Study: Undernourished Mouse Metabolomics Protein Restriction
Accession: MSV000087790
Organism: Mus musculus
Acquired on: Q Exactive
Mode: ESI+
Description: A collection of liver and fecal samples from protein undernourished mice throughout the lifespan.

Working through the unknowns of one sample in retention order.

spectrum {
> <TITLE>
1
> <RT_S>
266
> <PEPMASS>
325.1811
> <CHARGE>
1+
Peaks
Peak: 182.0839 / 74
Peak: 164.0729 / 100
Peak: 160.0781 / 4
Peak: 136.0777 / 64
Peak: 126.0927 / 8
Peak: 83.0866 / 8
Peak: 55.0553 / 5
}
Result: Small ions: 83.0866 C6H11+, 55.0553 C4H7+.

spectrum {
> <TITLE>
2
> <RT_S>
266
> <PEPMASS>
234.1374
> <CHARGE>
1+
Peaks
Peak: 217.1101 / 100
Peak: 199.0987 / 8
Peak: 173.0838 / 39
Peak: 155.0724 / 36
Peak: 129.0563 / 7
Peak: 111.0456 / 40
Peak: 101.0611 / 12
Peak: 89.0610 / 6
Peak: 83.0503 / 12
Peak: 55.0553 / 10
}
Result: Neutral losses: NH3 to 217.1101. Small ions: 83.0503 C5H7O+, 55.0553 C4H7+.

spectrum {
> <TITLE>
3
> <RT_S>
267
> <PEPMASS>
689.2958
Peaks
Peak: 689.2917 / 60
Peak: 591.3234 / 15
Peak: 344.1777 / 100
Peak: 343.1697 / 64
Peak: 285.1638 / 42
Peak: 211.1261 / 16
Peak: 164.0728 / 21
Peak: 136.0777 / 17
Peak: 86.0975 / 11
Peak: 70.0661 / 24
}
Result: Small ions: 86.0975 C5H12N+, 70.0661 C4H8N+.

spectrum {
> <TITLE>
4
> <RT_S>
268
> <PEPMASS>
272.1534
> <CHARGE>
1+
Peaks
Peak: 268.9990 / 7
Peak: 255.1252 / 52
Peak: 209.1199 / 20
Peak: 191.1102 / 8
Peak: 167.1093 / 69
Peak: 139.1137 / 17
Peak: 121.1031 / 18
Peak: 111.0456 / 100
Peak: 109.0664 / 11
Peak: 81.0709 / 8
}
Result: Neutral losses: NH3 to 255.1252. Small ions: 81.0709 C6H9+.

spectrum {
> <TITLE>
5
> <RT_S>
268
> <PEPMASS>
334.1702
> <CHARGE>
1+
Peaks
Peak: 281.1211 / 100 [C15H21O3S+ loss of 2 H2O + NH3]
Peak: 263.1087 / 14 [C15H19O2S+ loss of H9NO3]
Peak: 239.1086 / 9 [C13H19O2S+ loss of C2H9NO3]
Peak: 205.0894 / 15 [C9H17O3S+ loss of C6H11NO2]
Peak: 187.0780 / 22 [C9H15O2S+ loss of C6H13NO3]
Peak: 179.0726 / 9
Peak: 161.0621 / 12 [C7H13O2S+ loss of C8H15NO3]
Peak: 145.0663 / 29
Peak: 133.0667 / 52
Peak: 107.0506 / 62
}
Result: Tentative composition C15H28NO5S+. This spectrum alone may not be enough to confirm it. (p = 0.73)

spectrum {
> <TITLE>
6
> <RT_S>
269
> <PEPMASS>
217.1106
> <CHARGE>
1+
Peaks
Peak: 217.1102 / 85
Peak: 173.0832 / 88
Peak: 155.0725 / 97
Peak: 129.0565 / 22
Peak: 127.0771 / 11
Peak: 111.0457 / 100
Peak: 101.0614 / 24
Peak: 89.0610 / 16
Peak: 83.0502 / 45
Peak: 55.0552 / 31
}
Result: Small ions: 83.0502 C5H7O+, 55.0552 C4H7+.

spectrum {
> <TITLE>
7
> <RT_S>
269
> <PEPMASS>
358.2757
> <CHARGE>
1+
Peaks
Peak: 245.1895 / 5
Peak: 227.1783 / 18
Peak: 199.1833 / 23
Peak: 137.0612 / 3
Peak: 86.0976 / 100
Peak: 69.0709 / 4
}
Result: Candidate ion formulas, none certain: C23H36NO2+, score 0.74. Top candidate: [M+H]+ of C23H35NO2. Assuming C23H36NO2+: fragment formulas: 245.1895 C17H25O+, 227.1783 C17H23+, 86.0976 C5H12N+.

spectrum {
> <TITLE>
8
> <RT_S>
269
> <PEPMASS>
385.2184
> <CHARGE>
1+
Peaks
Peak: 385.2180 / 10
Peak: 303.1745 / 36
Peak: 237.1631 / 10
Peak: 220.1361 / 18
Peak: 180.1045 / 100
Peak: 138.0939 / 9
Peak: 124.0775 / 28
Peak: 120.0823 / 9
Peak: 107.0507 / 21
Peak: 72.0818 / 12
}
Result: Tentative composition C18H34NaO7+. This ion alone may not settle the call. Much of the strong signal is not assigned to this ion.
